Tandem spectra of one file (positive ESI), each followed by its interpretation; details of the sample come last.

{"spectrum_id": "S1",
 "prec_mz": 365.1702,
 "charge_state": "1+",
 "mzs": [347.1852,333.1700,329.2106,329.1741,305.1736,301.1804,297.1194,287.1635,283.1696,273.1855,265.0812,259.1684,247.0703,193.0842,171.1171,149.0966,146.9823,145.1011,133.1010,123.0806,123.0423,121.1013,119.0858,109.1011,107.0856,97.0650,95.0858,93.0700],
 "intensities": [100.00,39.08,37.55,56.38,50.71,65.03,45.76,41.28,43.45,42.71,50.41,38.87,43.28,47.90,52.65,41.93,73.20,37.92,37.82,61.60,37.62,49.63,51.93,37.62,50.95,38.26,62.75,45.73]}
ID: C14H31NaO7P+; most likely C14H31O7P as [M+Na]+. No structure assigned. This scan alone may not settle the call. Confidence 0.78. Observed at 8.2 min.
Candidates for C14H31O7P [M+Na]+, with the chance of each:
  bis(2-butoxyethyl) 2-hydroxyethyl phosphate, CCCCOCCOP(=O)(OCCO)OCCOCCCC 0.15
  not listed 0.85
Fragment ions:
  265.0812 C8H19NaO6P+
  247.0703 C8H17NaO5P+
  171.1171 C13H15+
  149.0966 C10H13O+
  146.9823 C2H5NaO4P+
  145.1011 C11H13+
  133.1010 C10H13+
  121.1013 C9H13+
  119.0858 C9H11+
  109.1011 C8H13+
  107.0856 C8H11+
  97.0650 C6H9O+
  95.0858 C7H11+
  93.0700 C7H9+

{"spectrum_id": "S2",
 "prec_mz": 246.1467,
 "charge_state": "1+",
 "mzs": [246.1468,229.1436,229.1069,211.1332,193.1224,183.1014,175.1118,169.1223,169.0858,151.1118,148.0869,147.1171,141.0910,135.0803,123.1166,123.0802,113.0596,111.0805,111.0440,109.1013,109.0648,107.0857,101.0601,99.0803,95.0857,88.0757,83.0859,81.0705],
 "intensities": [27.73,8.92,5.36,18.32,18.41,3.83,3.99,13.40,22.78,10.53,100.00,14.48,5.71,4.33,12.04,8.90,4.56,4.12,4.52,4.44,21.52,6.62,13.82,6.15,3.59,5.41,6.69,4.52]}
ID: Tentative composition C13H21NNaO2+. Confidence 0.75. Observed at 8.3 min.
Fragment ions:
  246.1468 C13H21NNaO2+ precursor
  193.1224 C12H17O2+ (CH4NNa lost)
  169.1223 C10H17O2+ (C3H4NNa lost)
  151.1118 C10H15O+ (C3H6NNaO lost)
  147.1171 C11H15+ (C2H6NNaO2 lost)
  141.0910 C8H13O2+
  135.0803 C9H11O+
  123.1166 C9H15+
  113.0596 C6H9O2+
  111.0805 C7H11O+
  111.0440 C6H7O2+
  109.1013 C8H13+
  109.0648 C7H9O+
  107.0857 C8H11+
  101.0601 C5H9O2+
  99.0803 C6H11O+
  88.0757 C4H10NO+
  83.0859 C6H11+
  81.0705 C6H9+

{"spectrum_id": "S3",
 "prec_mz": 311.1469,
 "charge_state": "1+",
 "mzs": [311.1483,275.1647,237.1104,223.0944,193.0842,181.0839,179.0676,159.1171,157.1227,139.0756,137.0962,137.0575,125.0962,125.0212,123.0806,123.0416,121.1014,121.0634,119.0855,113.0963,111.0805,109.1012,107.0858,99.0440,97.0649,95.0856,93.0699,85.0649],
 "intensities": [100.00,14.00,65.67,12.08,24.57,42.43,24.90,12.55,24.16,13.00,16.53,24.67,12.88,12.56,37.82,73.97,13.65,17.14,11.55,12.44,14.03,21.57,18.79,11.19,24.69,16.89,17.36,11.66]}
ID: Tentative composition C14H24NaO6+. Confidence 0.77. Observed at 8.3 min.
Fragment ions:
  311.1483 C14H24NaO6+ precursor
  237.1104 C11H18NaO4+ (C3H6O2 lost)
  223.0944 C10H16NaO4+ (C4H8O2 lost)
  193.0842 C9H14NaO3+
  181.0839 C8H14NaO3+
  179.0676 C8H12NaO3+
  159.1171 C12H15+
  157.1227 C9H17O2+
  139.0756 C8H11O2+
  137.0962 C9H13O+
  137.0575 C6H10NaO2+
  125.0962 C8H13O+
  125.0212 C4H6NaO3+
  123.0416 C5H8NaO2+
  121.1014 C9H13+
  121.0634 C6H10NaO+
  119.0855 C9H11+
  113.0963 C7H13O+
  111.0805 C7H11O+
  109.1012 C8H13+
  107.0858 C8H11+
  99.0440 C5H7O2+
  97.0649 C6H9O+
  95.0856 C7H11+
  93.0699 C7H9+
  85.0649 C5H9O+

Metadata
Source given for the study: environmental samples
MS platform: Q Exactive
Preparation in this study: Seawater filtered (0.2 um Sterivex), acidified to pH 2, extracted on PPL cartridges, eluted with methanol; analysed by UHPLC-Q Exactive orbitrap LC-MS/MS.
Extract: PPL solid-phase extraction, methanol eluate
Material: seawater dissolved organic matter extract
Setting: dark incubation experiment
Data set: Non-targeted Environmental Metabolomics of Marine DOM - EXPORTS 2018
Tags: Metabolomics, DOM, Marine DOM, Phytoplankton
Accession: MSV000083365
